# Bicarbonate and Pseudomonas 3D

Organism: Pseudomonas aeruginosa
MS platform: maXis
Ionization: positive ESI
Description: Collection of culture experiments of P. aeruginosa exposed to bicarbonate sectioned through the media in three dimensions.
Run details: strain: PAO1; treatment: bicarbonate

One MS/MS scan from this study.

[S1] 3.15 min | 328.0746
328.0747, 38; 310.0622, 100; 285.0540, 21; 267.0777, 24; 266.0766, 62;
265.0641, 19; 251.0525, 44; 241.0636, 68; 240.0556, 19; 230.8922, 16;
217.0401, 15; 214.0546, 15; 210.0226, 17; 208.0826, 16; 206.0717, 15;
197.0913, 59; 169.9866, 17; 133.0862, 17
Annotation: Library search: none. No confident formula. Losses from the precursor: H2O to 310.0622.
